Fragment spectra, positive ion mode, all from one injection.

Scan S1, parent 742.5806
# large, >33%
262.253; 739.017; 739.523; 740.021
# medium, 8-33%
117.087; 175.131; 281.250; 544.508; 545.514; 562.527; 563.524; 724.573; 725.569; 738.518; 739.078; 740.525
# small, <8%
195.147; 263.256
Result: Ion formula C42H80NO9+; adduct and structure open. Much of the strong signal is not assigned to this ion. RT = 389 s

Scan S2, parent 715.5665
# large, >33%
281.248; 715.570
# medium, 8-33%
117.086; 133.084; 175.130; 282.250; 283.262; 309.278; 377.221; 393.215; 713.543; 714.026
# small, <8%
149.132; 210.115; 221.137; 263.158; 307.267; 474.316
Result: Best ion formula, uncertain: C44H76NO6+. What was isolated is the M+1 isotope of that ion. RT = 396 s

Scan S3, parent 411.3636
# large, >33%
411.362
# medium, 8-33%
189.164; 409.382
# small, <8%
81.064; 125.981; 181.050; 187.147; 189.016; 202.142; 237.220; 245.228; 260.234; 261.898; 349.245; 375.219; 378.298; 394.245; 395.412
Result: Best ion formula, uncertain: C29H47O+. A better scan would help confirm this. RT = 395 s

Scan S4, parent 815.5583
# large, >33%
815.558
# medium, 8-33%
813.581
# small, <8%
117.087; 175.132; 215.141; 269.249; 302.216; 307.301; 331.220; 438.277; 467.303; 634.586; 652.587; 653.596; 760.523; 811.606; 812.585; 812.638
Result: Best ion formula, uncertain: C46H81NaO8P+. This ion alone may not settle the call. RT = 381 s

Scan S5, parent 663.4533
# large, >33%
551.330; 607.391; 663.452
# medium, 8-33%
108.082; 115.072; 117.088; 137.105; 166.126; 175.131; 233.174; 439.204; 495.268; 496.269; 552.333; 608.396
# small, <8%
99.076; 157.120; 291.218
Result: Neutral losses: C4H8 to 607.391. [M+H]+ of C42H63O4P; best candidate, uncertain: Tris(2,4-di-tert-butylphenyl)phosphate, CC(C)(C)c1ccc(OP(=O)(Oc2ccc(C(C)(C)C)cc2C(C)(C)C)Oc2ccc(C(C)(C)C)cc2C(C)(C)C)c(C(C)(C)C)c1. RT = 384 s.
Structure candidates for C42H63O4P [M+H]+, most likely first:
  Tris(2,4-di-tert-butylphenyl)phosphate, CC(C)(C)c1ccc(OP(=O)(Oc2ccc(C(C)(C)C)cc2C(C)(C)C)Oc2ccc(C(C)(C)C)cc2C(C)(C)C)c(C(C)(C)C)c1, p=0.52
  tris(2,6-ditert-butylphenyl) phosphate, CC(C)(C)c1cccc(C(C)(C)C)c1OP(=O)(Oc1c(C(C)(C)C)cccc1C(C)(C)C)Oc1c(C(C)(C)C)cccc1C(C)(C)C, p=0.06
  not listed, p=0.42

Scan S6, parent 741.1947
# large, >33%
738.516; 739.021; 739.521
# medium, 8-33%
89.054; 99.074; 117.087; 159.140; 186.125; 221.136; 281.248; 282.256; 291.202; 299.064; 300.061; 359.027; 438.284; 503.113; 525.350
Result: Reads as siloxane background ion. A better scan would help confirm this. RT = 387 s

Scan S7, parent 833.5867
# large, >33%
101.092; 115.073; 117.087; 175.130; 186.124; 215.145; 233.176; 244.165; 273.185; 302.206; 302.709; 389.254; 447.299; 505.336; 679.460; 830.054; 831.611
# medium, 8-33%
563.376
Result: Best ion formula, uncertain: C48H83NO8P+. What was isolated is the M+1 isotope of that ion. RT = 392 s

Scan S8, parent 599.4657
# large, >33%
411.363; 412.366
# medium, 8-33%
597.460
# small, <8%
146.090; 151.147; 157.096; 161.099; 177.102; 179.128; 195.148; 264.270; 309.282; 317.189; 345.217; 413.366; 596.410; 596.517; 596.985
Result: Best ion formula, uncertain: C38H63O5+. A better scan would help confirm this. RT = 395 s.
Structure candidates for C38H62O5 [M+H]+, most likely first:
  CCC(CCC(C)C1CCC2C3C(=O)C=C4CC(OC(=O)CCCCCCCC(=O)O)CCC4(C)C3CCC12C)C(C)C (in silico), p=0.10
  not listed, p=0.90

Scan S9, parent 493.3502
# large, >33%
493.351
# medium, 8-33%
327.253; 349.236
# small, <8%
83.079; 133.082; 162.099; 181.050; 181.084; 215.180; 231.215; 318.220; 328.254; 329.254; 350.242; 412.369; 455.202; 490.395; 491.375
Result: Best ion formula, uncertain: C27H50NaO6+. RT = 378 s

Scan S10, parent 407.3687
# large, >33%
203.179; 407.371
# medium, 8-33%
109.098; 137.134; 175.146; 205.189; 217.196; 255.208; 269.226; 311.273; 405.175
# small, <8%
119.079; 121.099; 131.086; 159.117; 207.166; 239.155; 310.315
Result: Ranked ion formulas (unconfirmed): C30H47+, score 0.53. RT = 387 s

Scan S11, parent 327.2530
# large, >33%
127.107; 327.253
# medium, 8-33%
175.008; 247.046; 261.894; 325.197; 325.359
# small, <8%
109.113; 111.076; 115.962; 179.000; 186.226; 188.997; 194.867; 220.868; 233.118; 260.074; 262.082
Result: Best ion formula, uncertain: C19H35O4+. A better scan would help confirm this. Much of the strong signal is not assigned to this ion. RT = 377 s

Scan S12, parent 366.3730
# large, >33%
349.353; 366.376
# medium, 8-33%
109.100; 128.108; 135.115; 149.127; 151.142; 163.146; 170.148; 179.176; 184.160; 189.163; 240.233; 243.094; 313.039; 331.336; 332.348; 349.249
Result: Neutral losses: H2O + NH3 to 331.336. Ion formula C24H48NO+; adduct and structure open. A better scan would help confirm this. RT = 382 s

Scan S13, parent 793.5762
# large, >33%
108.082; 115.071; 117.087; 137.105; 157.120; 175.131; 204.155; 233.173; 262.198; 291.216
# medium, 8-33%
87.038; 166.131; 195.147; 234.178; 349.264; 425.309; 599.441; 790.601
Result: Best ion formula, uncertain: C46H82O8P+. This ion alone may not settle the call. Much of the strong signal is not assigned to this ion. RT = 383 s

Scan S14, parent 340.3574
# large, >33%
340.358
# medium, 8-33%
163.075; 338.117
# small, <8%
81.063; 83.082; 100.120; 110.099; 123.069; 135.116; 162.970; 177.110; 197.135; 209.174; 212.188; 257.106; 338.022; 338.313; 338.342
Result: Best ion formula, uncertain: C22H46NO+. A better scan would help confirm this. RT = 380 s

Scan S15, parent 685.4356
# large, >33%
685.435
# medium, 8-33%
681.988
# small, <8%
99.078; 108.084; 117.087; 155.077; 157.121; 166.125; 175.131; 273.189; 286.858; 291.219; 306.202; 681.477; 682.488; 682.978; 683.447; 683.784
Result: Ion formula C42H63NaO4P+; adduct and structure open. This ion alone may not settle the call. RT = 385 s

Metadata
Species: Homo sapiens
Acquired on: maXis
Material: skin
Clinical group: healthy
Study: DrugMetabolism
Repository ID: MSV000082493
